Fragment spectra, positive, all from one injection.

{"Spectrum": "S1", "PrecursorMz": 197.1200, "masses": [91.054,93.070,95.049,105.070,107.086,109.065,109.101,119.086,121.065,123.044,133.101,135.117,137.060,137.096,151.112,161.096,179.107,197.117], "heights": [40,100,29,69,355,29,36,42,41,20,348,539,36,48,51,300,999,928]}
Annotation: Ion C11H17O3+, likely [M+H]+ of C11H16O3; structure open. Estimated probability 0.86. Elutes at 295 s.
Peak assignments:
- 197.117 C11H17O3+ (precursor)
- 179.107 C11H15O2+
- 161.096 C11H13O+
- 151.112 C10H15O+
- 137.096 C9H13O+
- 135.117 C10H15+
- 133.101 C10H13+
- 121.065 C8H9O+
- 119.086 C9H11+
- 107.086 C8H11+
- 105.070 C8H9+
- 93.070 C7H9+
- 91.054 C7H7+
Structure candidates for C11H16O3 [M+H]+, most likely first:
- Loliolide, CC1(C)CC(O)CC2(C)OC(=O)C=C12 0.29
- other 0.71

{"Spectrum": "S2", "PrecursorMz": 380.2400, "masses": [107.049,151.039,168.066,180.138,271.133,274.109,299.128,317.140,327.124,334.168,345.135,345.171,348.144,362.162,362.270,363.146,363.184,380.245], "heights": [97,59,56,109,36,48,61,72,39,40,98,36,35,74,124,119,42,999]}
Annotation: Small ions: 168.066 C8H10NO3+, 107.049 C7H7O+. Elutes at 296 s.

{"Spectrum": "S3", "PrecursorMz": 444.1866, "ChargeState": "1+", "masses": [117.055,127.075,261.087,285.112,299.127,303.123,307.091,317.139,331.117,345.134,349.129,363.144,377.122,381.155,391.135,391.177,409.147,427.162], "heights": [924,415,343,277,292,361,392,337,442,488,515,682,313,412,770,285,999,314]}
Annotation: Composition C20H30NO10+; not identified further. Estimated probability 1.00. Elutes at 297 s.
Peak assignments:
- 381.155 C19H25O8+
- 377.122 C19H21O8+
- 363.144 C19H23O7+
- 349.129 C18H21O7+
- 345.134 C19H21O6+
- 331.117 C18H19O6+
- 317.139 C18H21O5+
- 307.091 C11H17NO9+•
- 303.123 C17H19O5+
- 299.127 C18H19O4+
- 285.112 C17H17O4+
- 127.075 C7H11O2+
- 117.055 C5H9O3+

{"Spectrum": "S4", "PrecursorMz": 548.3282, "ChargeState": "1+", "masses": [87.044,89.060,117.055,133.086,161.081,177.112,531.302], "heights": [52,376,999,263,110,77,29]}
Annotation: [M+NH4]+ of C23H46O13, probably COC(=O)COCCOCCOCCOCCOCCOCCOCCOCCOCCOCCO. Estimated probability 0.73. Elutes at 297 s.
Peak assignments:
- 177.112 C8H17O4+ from *CCOCCOCCOCCO
- 161.081 C7H13O4+
- 133.086 C6H13O3+ from *CCOCCOCCO
- 117.055 C5H9O3+
- 89.060 C4H9O2+ from *CCOCCO
- 87.044 C4H7O2+
Structure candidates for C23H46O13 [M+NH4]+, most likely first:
- COC(=O)COCCOCCOCCOCCOCCOCCOCCOCCOCCOCCO 0.73
- O=C(O)CCOCCOCCOCCOCCOCCOCCOCCOCCOCCOCCO 0.04
- other 0.23

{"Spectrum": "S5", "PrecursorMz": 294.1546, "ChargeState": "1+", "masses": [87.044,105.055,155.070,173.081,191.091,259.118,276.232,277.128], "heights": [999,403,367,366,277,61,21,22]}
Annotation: Tentatively 3R-[3R-(3R-Hydroxybutyryloxy)-butyryloxy)buteric acid, CC(O)CC(=O)OC(C)CC(=O)OC(C)CC(=O)O (C12H20O7, [M+NH4]+). Estimated probability 0.70. Elutes at 298 s.
Peak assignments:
- 259.118 C12H19O6+
- 191.091 C8H15O5+
- 173.081 C8H13O4+
- 155.070 C8H11O3+
- 105.055 C4H9O3+
- 87.044 C4H7O2+
Structure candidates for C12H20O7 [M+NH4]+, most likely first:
- 3R-[3R-(3R-Hydroxybutyryloxy)-butyryloxy)buteric acid, CC(O)CC(=O)OC(C)CC(=O)OC(C)CC(=O)O 0.70
- other 0.30

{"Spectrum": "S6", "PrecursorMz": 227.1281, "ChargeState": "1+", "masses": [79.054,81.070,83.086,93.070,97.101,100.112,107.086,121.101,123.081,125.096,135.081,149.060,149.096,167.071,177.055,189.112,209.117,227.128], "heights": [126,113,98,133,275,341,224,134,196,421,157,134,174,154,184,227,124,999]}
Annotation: Ion C12H19O4+, likely [M+H]+ of C12H18O4; structure open. Estimated probability 0.82. Elutes at 299 s.
Peak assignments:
- 227.128 C12H19O4+ (precursor)
- 209.117 C12H17O3+
- 189.112 C9H17O4+
- 167.071 C9H11O3+
- 149.096 C10H13O+
- 149.060 C9H9O2+
- 135.081 C9H11O+
- 125.096 C8H13O+
- 123.081 C8H11O+
- 121.101 C9H13+
- 107.086 C8H11+
- 97.101 C7H13+
- 93.070 C7H9+
- 83.086 C6H11+
- 81.070 C6H9+
- 79.054 C6H7+

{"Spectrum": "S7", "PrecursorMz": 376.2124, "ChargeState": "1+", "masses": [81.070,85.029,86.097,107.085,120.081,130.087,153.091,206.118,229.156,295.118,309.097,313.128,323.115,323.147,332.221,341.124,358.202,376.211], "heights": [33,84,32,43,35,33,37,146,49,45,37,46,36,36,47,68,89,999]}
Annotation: Best ion formula, uncertain: C21H30NO5+. This scan alone may not settle the call. Estimated probability 0.80. Elutes at 300 s.
Peak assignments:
- 376.211 C21H30NO5+ (precursor)
- 358.202 C21H28NO4+
- 332.221 C20H30NO3+
- 206.118 C12H16NO2+
- 153.091 C9H13O2+
- 130.087 C6H12NO2+
- 120.081 C8H10N+
- 107.085 C8H11+
- 86.097 C5H12N+
- 85.029 C4H5O2+
- 81.070 C6H9+

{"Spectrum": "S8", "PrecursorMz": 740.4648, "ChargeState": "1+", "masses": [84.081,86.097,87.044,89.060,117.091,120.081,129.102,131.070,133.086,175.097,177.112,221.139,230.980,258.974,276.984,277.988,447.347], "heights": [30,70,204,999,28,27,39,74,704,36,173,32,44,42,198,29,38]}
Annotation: [M+NH4]+ of C32H66O17, probably HO-PEG16-OH, OCCOCCOCCOCCOCCOCCOCCOCCOCCOCCOCCOCCOCCOCCOCCOCCO. Likely class: Organooxygen compounds. Estimated probability 0.81. Elutes at 300 s.
Peak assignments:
- 177.112 C8H17O4+ from *CCOCCOCCOCCO
- 133.086 C6H13O3+ from *CCOCCOCCO
- 131.070 C6H11O3+
- 89.060 C4H9O2+ from *CCOCCO
- 87.044 C4H7O2+
Structure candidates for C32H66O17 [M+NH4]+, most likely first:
- HO-PEG16-OH, OCCOCCOCCOCCOCCOCCOCCOCCOCCOCCOCCOCCOCCOCCOCCOCCO 0.81
- other 0.19

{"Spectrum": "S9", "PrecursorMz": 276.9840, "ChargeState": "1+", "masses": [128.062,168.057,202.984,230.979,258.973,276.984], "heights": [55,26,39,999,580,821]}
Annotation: Reads as inorganic or metal-containing ion. Estimated probability 0.80. Elutes at 302 s.

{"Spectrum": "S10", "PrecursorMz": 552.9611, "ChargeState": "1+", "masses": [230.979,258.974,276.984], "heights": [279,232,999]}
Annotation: Reads as inorganic or metal-containing ion. Estimated probability 0.80. Elutes at 302 s.

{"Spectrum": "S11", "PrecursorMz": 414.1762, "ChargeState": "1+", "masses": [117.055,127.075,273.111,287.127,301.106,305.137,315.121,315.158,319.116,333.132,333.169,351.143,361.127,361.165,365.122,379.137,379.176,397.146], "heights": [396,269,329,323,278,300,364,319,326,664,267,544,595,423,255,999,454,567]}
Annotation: Composition C19H28NO9+; not identified further. This scan alone may not settle the call. Elutes at 303 s.

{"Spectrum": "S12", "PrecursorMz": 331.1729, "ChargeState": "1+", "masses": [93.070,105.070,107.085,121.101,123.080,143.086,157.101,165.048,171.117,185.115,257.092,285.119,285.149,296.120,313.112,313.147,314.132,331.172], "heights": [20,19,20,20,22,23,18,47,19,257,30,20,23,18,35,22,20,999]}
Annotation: Ion C14H28NaO7+, likely [M+Na]+ of C14H28O7; structure open. This ion alone may not settle the call. Estimated probability 0.88. Elutes at 303 s.
Peak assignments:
- 331.172 C14H28NaO7+ (precursor)
- 185.115 C8H18NaO3+
- 171.117 C13H15+
- 157.101 C12H13+
- 143.086 C11H11+
- 123.080 C8H11O+
- 121.101 C9H13+
- 107.085 C8H11+
- 105.070 C8H9+
- 93.070 C7H9+

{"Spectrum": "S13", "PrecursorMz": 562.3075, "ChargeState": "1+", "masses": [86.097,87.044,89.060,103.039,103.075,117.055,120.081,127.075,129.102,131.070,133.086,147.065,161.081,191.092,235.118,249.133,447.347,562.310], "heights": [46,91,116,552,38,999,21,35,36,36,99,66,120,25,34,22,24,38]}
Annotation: Tentatively COC(=O)COCCOCCOCCOCCOCCOCCOCCOCCOCCOCC(=O)O (C23H44O14, [M+NH4]+). Likely class: Carboxylic acids and derivatives. Estimated probability 0.62. Elutes at 304 s.
Peak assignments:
- 562.310 C23H48NO14+ (precursor)
- 161.081 C7H13O4+
- 147.065 C6H11O4+
- 133.086 C6H13O3+
- 117.055 C5H9O3+
- 103.039 C4H7O3+
- 89.060 C4H9O2+
- 87.044 C4H7O2+
Structure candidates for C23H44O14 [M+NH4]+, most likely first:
- COC(=O)COCCOCCOCCOCCOCCOCCOCCOCCOCCOCC(=O)O 0.62
- other 0.38

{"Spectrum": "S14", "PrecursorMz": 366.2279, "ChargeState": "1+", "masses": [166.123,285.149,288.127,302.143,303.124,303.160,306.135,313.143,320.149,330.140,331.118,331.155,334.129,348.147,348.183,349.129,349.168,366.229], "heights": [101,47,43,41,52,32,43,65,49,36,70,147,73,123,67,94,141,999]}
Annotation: Small ions: 166.123 C10H16NO+. Elutes at 306 s.

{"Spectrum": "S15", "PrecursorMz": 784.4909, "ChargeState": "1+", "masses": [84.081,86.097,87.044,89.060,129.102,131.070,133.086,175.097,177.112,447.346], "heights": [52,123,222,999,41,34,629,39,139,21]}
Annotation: [M+NH4]+ of C34H70O18, probably HO-PEG17-OH, OCCOCCOCCOCCOCCOCCOCCOCCOCCOCCOCCOCCOCCOCCOCCOCCOCCO. Likely class: Organooxygen compounds. Estimated probability 0.87. Elutes at 307 s.
Peak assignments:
- 177.112 C8H17O4+ from *CCOCCOCCOCCO
- 133.086 C6H13O3+ from *CCOCCOCCO
- 89.060 C4H9O2+ from *CCOCCO
- 87.044 C4H7O2+
Structure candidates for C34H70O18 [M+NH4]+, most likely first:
- HO-PEG17-OH, OCCOCCOCCOCCOCCOCCOCCOCCOCCOCCOCCOCCOCCOCCOCCOCCOCCO 0.87
- other 0.13

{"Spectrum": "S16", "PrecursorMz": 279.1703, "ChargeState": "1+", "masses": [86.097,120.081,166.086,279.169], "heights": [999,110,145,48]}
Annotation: Likely H-Leu-Phe-OH, CC(C)CC(N)C(=O)NC(Cc1ccccc1)C(=O)O or a close isomer (C15H22N2O3, [M+H]+). Estimated probability 0.74. Elutes at 307 s.
Peak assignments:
- 279.169 C15H23N2O3+ (precursor)
- 166.086 C9H12NO2+
- 120.081 C8H10N+
- 86.097 C5H12N+
Structure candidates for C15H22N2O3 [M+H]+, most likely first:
- H-Leu-Phe-OH, CC(C)CC(N)C(=O)NC(Cc1ccccc1)C(=O)O 0.26
- H-Ile-Phe, CCC(C)C(N)C(=O)NC(Cc1ccccc1)C(=O)O 0.06
- other 0.68

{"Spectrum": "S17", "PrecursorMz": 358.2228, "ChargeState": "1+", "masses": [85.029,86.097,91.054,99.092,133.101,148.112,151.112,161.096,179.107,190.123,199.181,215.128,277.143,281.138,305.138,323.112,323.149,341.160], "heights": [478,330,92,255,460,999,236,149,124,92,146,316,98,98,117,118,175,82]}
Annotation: Ion C18H32NO6+, likely [M+H]+ of C18H31NO6; structure open. Estimated probability 0.86. Elutes at 308 s.
Peak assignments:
- 281.138 C15H21O5+
- 277.143 C16H21O4+
- 215.128 C11H19O4+
- 190.123 C12H16NO+
- 179.107 C11H15O2+
- 161.096 C11H13O+
- 151.112 C10H15O+
- 148.112 C10H14N+
- 133.101 C10H13+
- 91.054 C7H7+
- 86.097 C5H12N+
- 85.029 C4H5O2+

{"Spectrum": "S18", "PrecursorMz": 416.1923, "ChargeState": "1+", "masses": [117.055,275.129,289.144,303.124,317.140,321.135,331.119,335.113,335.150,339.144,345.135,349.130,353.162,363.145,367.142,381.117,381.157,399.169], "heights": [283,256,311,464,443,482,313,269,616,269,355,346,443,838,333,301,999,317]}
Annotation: Ion C19H30NO9+, likely [M+NH4]+ of C19H26O9; structure open. Elutes at 309 s.

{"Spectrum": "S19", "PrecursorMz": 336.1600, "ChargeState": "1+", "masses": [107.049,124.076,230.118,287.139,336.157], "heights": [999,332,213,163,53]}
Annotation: [M+H]+ of C21H21NO3; a weak lead is 2-[[bis[(2-hydroxyphenyl)methyl]amino]methyl]phenol, Oc1ccccc1CN(Cc1ccccc1O)Cc1ccccc1O or something close to it. Estimated probability 0.51. Elutes at 310 s.
Peak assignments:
- 336.157 C21H22NO3+ (precursor)
- 230.118 C14H16NO2+
- 124.076 C7H10NO+
- 107.049 C7H7O+
Structure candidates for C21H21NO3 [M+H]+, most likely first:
- 2-[[bis[(2-hydroxyphenyl)methyl]amino]methyl]phenol, Oc1ccccc1CN(Cc1ccccc1O)Cc1ccccc1O 0.29
- other 0.71

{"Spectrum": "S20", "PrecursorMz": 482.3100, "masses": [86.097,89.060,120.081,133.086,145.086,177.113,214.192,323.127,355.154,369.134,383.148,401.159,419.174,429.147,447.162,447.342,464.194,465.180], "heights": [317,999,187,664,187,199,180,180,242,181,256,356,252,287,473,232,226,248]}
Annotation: Small ions: 145.086 C7H13O3+, 133.086 C6H13O3+, 120.081 C8H10N+, 89.060 C4H9O2+, 86.097 C5H12N+. Elutes at 311 s.

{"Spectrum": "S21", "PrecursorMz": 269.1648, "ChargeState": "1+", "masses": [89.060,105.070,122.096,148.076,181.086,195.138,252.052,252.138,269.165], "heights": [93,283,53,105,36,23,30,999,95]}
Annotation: [M+H]+ of C17H20N2O, probably 2-(2-aminoethyl)-N-(2-phenylethyl)benzamide, NCCc1ccccc1C(=O)NCCc1ccccc1. Estimated probability 0.73. Elutes at 311 s.
Peak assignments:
- 269.165 C17H21N2O+ (precursor)
- 252.138 C17H18NO+
- 148.076 C9H10NO+
- 122.096 C8H12N+
- 105.070 C8H9+ from *CCc1ccccc1
Structure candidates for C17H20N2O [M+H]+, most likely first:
- 2-(2-aminoethyl)-N-(2-phenylethyl)benzamide, NCCc1ccccc1C(=O)NCCc1ccccc1 0.73
- other 0.27

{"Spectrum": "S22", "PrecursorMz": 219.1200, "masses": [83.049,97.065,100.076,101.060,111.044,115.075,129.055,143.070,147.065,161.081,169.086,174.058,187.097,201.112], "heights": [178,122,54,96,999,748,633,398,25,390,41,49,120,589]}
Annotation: Small ions: 161.081 C7H13O4+, 143.070 C7H11O3+, 100.076 C5H10NO+. Elutes at 311 s.

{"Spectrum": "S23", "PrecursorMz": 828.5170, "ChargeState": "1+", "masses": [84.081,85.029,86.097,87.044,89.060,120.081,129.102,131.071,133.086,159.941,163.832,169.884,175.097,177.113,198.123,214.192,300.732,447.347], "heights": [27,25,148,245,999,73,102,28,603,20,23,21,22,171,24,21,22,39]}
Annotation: Tentatively OCCOCCOCCOCCOCCOCCOCCOCCOCCOCCOCCOCCOCCOCCOCCOCCOCCOCCO (C36H74O19, [M+NH4]+). Likely class: Organooxygen compounds. Estimated probability 0.68. Elutes at 313 s.
Peak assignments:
- 177.113 C8H17O4+
- 133.086 C6H13O3+
- 89.060 C4H9O2+
- 87.044 C4H7O2+
Structure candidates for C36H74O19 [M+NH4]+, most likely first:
- OCCOCCOCCOCCOCCOCCOCCOCCOCCOCCOCCOCCOCCOCCOCCOCCOCCOCCO 0.68
- other 0.32

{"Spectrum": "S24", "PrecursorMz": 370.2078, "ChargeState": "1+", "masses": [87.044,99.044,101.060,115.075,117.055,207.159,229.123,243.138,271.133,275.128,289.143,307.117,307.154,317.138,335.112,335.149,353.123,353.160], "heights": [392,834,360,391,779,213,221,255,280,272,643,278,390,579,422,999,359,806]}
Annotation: Ion C15H32NO9+, likely [M+NH4]+ of C15H28O9; structure open. Much of the strong signal is not assigned to this ion. Elutes at 313 s.

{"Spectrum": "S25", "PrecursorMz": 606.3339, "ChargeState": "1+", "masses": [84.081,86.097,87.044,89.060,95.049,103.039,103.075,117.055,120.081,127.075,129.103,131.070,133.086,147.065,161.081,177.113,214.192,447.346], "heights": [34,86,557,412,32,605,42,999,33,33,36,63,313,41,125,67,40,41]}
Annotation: Tentatively COC(=O)COCCOCCOCCOCCOCCOCCOCCOCCOCCOCCOCC(=O)O (C25H48O15, [M+NH4]+). Estimated probability 0.70. Elutes at 314 s.
Peak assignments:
- 177.113 C8H17O4+
- 161.081 C7H13O4+
- 147.065 C6H11O4+
- 133.086 C6H13O3+
- 131.070 C6H11O3+
- 117.055 C5H9O3+
- 103.075 C5H11O2+
- 103.039 C4H7O3+
- 89.060 C4H9O2+
- 87.044 C4H7O2+
Structure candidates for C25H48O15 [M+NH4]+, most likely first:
- COC(=O)COCCOCCOCCOCCOCCOCCOCCOCCOCCOCCOCC(=O)O 0.70
- other 0.30

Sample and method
Source given for the study: environmental samples
MS platform: Q Exactive
Sample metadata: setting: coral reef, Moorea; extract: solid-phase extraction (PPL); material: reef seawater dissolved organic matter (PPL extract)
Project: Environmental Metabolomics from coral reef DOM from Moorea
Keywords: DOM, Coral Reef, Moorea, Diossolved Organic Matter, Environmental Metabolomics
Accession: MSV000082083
